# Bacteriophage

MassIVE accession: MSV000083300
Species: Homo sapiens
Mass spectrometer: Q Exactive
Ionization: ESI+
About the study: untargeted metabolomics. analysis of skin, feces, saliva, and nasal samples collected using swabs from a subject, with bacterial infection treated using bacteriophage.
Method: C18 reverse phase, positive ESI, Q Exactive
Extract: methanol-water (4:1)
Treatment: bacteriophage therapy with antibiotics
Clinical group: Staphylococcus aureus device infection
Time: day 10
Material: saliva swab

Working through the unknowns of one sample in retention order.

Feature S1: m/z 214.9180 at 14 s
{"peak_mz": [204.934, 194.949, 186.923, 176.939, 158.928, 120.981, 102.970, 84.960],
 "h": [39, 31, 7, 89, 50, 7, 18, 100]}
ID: Likely inorganic or metal-containing ion. Confidence 0.80.

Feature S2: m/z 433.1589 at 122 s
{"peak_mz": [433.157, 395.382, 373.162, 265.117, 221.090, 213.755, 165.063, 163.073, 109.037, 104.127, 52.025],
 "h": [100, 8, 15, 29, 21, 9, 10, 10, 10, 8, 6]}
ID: Ranked ion formulas (unconfirmed): C19H24F3N2O6+ (68% of fragment height). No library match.

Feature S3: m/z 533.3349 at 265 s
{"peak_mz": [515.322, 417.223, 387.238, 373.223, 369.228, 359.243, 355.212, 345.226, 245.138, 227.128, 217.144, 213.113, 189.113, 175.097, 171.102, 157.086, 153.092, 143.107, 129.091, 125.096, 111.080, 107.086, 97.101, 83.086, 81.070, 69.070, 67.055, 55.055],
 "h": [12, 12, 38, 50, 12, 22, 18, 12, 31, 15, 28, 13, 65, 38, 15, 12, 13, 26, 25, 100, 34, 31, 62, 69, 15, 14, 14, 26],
 "label": ["C27H47O9+ loss of H2O", "", "C20H35O7+", "C19H33O7+", "C20H33O6+", "C19H35O6+", "C19H31O6+", "C18H33O6+", "C12H21O5+", "C12H19O4+", "C11H21O4+", "C11H17O4+", "C9H17O4+", "C8H15O4+", "C9H15O3+", "C8H13O3+", "C9H13O2+", "C8H15O2+", "C7H13O2+", "C8H13O+", "C7H11O+", "C8H11+", "C7H13+", "C6H11+", "C6H9+", "C5H9+", "C5H7+", "C4H7+"]}
ID: Best ion formula, uncertain: C27H49O10+.

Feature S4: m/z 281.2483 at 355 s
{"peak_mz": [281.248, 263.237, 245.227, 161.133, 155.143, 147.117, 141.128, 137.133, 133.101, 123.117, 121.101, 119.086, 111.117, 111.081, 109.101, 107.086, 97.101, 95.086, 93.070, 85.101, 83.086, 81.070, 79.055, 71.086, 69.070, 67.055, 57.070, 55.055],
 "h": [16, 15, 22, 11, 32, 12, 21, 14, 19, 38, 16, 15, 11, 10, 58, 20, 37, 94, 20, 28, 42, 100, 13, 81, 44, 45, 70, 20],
 "label": ["C18H33O2+ precursor", "C18H31O+ loss of H2O", "C18H29+ loss of 2 H2O", "", "C10H19O+", "C11H15+", "C9H17O+", "C10H17+", "C10H13+", "C9H15+", "C9H13+", "C9H11+", "C8H15+", "C7H11O+", "C8H13+", "C8H11+", "C7H13+", "C7H11+", "C7H9+", "C6H13+", "C6H11+", "C6H9+", "C6H7+", "C5H11+", "C5H9+", "C5H7+", "C4H9+", "C4H7+"]}
ID: Best ion formula, uncertain: C18H33O2+. This scan alone may not settle the call. Confidence 0.88.

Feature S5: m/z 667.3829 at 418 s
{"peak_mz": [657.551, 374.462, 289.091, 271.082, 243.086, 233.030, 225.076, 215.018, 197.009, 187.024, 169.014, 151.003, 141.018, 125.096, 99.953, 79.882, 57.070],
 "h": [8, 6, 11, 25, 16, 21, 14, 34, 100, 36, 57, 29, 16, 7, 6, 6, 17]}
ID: By mass alone: 125.096 C8H13O+, 57.070 C4H9+. Ranked ion formulas (unconfirmed): C37H56NaO9+ (87% of fragment height). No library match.

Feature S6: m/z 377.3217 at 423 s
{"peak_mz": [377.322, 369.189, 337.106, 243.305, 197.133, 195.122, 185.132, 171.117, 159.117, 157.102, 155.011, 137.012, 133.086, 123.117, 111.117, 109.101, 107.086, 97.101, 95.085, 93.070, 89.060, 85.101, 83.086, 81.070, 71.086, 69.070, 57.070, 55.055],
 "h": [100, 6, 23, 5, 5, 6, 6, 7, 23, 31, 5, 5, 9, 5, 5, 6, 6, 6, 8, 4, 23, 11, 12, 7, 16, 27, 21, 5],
 "label": ["C28H41+ precursor", "", "", "", "C15H17+", "", "C14H17+", "C13H15+", "C12H15+", "C12H13+", "", "", "", "C9H15+", "C8H15+", "C8H13+", "C8H11+", "C7H13+", "C7H11+", "C7H9+", "", "C6H13+", "C6H11+", "C6H9+", "C5H11+", "C5H9+", "C4H9+", "C4H7+"]}
ID: Best ion formula, uncertain: C28H41+. Another ion of the same compound would help confirm this. Confidence 0.71.
